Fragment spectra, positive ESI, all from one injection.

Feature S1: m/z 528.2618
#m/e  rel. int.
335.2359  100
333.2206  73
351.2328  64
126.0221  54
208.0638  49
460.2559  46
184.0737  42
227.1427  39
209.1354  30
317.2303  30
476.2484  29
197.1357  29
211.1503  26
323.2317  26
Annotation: Ranked ion formulas (unconfirmed): C26H42NO8S+, score 0.24. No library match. Observed at 3.8 min.

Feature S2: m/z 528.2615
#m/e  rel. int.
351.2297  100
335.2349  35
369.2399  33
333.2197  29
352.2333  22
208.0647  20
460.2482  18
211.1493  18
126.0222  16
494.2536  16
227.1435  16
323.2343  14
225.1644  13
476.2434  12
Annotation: Tentative composition C26H42NO8S+. Class: Steroids and steroid derivatives. Estimated probability 0.69. Observed at 3.8 min.
Peaks:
  126.0222 C2H8NO3S+
  208.0647 C7H14NO4S+
  323.2343 C23H31O+
  333.2197 C24H29O+
  335.2349 C24H31O+
  351.2297 C24H31O2+
  369.2399 C24H33O3+

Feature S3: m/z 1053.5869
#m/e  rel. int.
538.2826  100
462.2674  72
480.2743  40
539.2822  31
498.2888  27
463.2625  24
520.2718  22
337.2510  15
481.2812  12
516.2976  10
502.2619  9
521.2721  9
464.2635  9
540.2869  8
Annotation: Ion formula C52H90N2NaO14S2+; adduct and structure open. Class: Steroids and steroid derivatives. Estimated probability 1.00. Observed at 4.3 min.
Structure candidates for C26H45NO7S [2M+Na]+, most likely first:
  0.30 Taurocholic acid, CC(CCC(=O)NCCS(=O)(=O)O)C1CCC2C3C(O)CC4CC(O)CCC4(C)C3CC(O)C12C
  0.07 taurohyocholic acid, CC(CCC(=O)NCCS(=O)(=O)O)C1CCC2C3C(O)C(O)C4CC(O)CCC4(C)C3CCC12C
  0.04 CC(CCC(=O)NCCS(=O)(=O)O)C1C(O)CC2C3C(O)CC4CC(O)CCC4(C)C3CCC21C
  0.03 CC(CCC(=O)NCCS(=O)(=O)O)C1CCC2C3C(O)CC4CC(O)CCC4(C)C3C(O)CC12C
  0.56 other

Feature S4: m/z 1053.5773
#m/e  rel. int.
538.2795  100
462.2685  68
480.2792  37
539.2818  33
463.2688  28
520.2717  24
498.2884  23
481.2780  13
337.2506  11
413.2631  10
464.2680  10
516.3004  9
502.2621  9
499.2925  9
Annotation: Ion formula C52H90N2NaO14S2+; adduct and structure open. Class: Steroids and steroid derivatives. Estimated probability 1.00. Observed at 4.3 min.

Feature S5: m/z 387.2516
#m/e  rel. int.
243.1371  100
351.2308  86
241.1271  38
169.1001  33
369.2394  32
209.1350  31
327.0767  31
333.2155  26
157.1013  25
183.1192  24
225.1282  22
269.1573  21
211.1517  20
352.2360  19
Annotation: Likely formula C24H34O4 ([M+H]+, ion C24H35O4+). Estimated probability 0.73. Observed at 4.3 min.
Peaks:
  157.1013 C12H13+
  169.1001 C13H13+
  225.1282 C16H17O+
  243.1371 C16H19O2+
  351.2308 C24H31O2+ loss of 2 H2O
  369.2394 C24H33O3+ loss of H2O

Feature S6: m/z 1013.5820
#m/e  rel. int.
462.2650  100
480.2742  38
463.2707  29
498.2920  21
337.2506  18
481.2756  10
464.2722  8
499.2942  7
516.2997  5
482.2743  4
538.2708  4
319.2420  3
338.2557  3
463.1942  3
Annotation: Tentative composition C52H89N2O13S2+. This ion alone may not settle the call. Estimated probability 0.69. Observed at 4.3 min.

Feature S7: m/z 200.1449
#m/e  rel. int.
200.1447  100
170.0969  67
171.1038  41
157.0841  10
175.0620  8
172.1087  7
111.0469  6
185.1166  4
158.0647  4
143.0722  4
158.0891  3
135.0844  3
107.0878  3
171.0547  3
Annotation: Ranked ion formulas (unconfirmed): C14H18N+, score 0.31. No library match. Observed at 4.5 min.

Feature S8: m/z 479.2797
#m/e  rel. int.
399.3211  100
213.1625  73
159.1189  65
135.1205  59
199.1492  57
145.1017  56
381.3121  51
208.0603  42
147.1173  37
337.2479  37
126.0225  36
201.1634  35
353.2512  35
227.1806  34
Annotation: Tentative composition C27H43O5S+. Class: Steroids and steroid derivatives. Estimated probability 0.69. Observed at 4.8 min.
Peaks:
  145.1017 C11H13+
  147.1173 C11H15+
  159.1189 C9H19S+
  201.1634 C15H21+
  213.1625 C16H21+
  353.2512 C21H37O2S+
  381.3121 C27H41O+ loss of H2O4S
  399.3211 C27H43O2+ loss of SO3

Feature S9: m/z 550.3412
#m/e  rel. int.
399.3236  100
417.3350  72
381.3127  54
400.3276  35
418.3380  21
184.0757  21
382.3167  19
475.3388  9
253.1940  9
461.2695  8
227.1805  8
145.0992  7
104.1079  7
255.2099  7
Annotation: Ion formula C27H52NO8S+; adduct and structure open. Observed at 4.8 min.

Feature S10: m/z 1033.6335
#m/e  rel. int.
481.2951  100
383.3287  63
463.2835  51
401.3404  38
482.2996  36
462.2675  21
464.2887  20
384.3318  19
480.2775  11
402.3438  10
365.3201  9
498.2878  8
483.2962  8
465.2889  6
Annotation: Tentative composition C54H97O14S2+. Class: Steroids and steroid derivatives. Estimated probability 0.83. Observed at 5.4 min.
Peaks:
  383.3287 C27H43O+

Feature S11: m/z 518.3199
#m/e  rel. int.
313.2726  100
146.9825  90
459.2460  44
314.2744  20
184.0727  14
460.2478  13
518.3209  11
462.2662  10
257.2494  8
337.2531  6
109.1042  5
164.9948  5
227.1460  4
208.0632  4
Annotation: A weak lead: LPC 16:0, C24H50NO7P, [M+Na]+. Estimated probability 0.60. Observed at 5.8 min.
Peaks:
  257.2494 C16H33O2+
  313.2726 C19H37O3+
  459.2460 C21H41NaO7P+ loss of C3H9N
  518.3209 precursor

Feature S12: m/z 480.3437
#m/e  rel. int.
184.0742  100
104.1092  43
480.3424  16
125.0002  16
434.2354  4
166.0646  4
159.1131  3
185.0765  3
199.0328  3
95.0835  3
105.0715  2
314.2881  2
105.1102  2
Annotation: Likely formula C24H50NO6P ([M+H]+, ion C24H51NO6P+). Class: Glycerophospholipids. Estimated probability 0.95. Observed at 5.8 min.
Peaks:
  125.0002 C2H6O4P+
  480.3424 precursor

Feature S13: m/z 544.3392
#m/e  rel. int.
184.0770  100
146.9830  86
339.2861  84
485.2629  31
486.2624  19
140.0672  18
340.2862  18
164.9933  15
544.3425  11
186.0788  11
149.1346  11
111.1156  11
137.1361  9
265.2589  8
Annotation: Likely formula C28H50NO7P ([M+H]+, ion C28H51NO7P+). Class: Glycerophospholipids. Estimated probability 0.75. Observed at 6.0 min.
Peaks:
  111.1156 C8H15+
  146.9830 C4H4O4P+
  164.9933 C4H6O5P+
  339.2861 C21H39O3+
  340.2862 C20H38NO3+
  485.2629 C25H42O7P+ loss of C3H9N
  486.2624 C24H41NO7P+ loss of C4H10
  544.3425 precursor

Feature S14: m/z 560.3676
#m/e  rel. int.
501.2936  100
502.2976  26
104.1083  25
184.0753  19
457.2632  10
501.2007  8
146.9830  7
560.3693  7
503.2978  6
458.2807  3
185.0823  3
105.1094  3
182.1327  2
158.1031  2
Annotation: Likely formula C27H56NO7P ([M+Na]+, ion C27H56NNaO7P+). Class: Glycerophospholipids. Estimated probability 0.93. Observed at 6.1 min.
Peaks:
  104.1083 C5H14NO+
  457.2632 C22H43NaO6P+
  501.2936 C24H47NaO7P+ loss of C3H9N
  560.3693 precursor

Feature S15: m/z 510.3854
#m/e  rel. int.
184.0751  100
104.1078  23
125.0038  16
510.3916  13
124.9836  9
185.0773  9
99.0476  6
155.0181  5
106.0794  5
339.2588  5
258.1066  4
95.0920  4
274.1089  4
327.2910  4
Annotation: Ion formula C26H57NO6P+; adduct and structure open. A better scan would help confirm this. Observed at 6.8 min.

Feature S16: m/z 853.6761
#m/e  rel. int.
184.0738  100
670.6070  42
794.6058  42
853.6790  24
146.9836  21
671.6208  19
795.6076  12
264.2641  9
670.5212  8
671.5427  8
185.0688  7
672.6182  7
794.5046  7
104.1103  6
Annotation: Tentative composition C49H94N2O7P+. Estimated probability 0.66. Observed at 7.7 min.
Peaks:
  146.9836 C4H4O4P+
  670.5212 C38H73NO6P+
  794.6058 C46H85NO7P+ loss of C3H9N
  853.6790 precursor

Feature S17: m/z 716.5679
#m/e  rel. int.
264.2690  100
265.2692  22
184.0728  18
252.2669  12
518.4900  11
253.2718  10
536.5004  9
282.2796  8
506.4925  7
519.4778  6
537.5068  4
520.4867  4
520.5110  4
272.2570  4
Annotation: A weak lead: HexCer 34:1;O3, C40H77NO9, [M+H]+. Estimated probability 0.70. Observed at 8.5 min.
Peaks:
  252.2669 C17H34N+
  264.2690 C18H34N+
  282.2796 C18H36NO+
  506.4925 C33H64NO2+
  518.4900 C34H64NO2+
  519.4778 C34H63O3+
  520.4867 C37H62N+
  536.5004 C34H66NO3+

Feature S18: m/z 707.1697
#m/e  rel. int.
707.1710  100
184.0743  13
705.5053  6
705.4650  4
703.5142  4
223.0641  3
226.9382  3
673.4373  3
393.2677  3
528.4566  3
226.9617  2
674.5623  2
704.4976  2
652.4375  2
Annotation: Reads as siloxane background ion. A better scan would help confirm this. Estimated probability 0.93. Observed at 8.6 min.

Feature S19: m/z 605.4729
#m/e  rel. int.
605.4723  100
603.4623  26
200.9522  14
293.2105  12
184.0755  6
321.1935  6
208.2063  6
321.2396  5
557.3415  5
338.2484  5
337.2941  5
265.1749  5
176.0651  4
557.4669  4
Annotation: Tentative composition C35H66NaO6+. A better scan would help confirm this. Observed at 8.8 min.

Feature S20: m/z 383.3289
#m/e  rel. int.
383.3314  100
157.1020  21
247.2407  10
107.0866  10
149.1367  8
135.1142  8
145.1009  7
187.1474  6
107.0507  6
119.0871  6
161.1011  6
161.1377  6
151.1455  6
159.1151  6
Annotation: Tentative composition C27H43O+. Observed at 9.1 min.

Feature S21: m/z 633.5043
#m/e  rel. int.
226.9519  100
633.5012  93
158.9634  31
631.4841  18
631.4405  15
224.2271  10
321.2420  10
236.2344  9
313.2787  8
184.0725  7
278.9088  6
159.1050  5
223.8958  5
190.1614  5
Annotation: Tentative composition C37H70NaO6+. A better scan would help confirm this. Much of the strong signal is not assigned to this ion. Observed at 9.1 min.

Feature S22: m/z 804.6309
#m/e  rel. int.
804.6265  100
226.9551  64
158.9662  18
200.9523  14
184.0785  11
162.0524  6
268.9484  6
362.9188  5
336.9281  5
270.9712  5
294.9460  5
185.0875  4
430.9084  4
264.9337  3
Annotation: Tentative composition C46H87NNaO8+. This ion alone may not settle the call. Observed at 9.6 min.

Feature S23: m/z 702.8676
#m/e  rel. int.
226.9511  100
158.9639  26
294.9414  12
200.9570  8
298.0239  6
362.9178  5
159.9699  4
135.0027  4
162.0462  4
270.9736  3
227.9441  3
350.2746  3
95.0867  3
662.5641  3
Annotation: Likely salt cluster ion: C10O10F15Na6+. Estimated probability 0.64. Observed at 9.7 min.

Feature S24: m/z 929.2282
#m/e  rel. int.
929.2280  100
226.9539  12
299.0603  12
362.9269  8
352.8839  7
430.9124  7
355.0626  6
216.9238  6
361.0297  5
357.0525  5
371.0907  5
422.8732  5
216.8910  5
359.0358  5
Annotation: Reads as siloxane background ion. A better scan would help confirm this. Estimated probability 0.93. Observed at 9.7 min.

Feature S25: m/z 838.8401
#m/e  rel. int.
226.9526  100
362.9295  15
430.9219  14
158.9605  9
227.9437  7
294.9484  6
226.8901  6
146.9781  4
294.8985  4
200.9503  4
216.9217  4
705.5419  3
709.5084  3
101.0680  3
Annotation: Likely salt cluster ion: C9H8O17F12P2Na7+. A better scan would help confirm this. Estimated probability 0.57. Observed at 9.9 min.

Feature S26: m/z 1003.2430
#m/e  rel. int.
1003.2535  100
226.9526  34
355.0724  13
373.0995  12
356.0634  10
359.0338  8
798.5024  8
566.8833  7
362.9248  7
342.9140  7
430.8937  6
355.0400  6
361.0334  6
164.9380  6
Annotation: Reads as siloxane background ion. A better scan would help confirm this. Estimated probability 0.91. Observed at 10.1 min.

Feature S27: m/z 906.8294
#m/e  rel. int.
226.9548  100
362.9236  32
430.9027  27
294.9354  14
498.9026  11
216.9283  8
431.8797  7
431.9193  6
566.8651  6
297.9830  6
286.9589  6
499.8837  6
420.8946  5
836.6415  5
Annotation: Likely salt cluster ion: C13H13O26Na14+. A better scan would help confirm this. Estimated probability 0.87. Observed at 10.3 min.

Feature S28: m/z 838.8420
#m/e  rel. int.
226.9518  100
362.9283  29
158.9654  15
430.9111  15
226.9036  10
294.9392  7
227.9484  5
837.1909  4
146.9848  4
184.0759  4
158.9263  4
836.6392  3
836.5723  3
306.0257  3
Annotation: Likely salt cluster ion: C12H8O20F6Na11+. Estimated probability 0.89. Observed at 10.5 min.

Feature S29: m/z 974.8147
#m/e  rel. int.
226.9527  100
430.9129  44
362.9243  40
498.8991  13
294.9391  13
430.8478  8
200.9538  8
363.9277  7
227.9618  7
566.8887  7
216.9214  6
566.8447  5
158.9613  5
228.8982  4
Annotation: Likely salt cluster ion: C14H14O28Na15+. Estimated probability 0.65. Observed at 10.8 min.

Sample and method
Source given for the study: animalia
MS platform: maXis
Preparation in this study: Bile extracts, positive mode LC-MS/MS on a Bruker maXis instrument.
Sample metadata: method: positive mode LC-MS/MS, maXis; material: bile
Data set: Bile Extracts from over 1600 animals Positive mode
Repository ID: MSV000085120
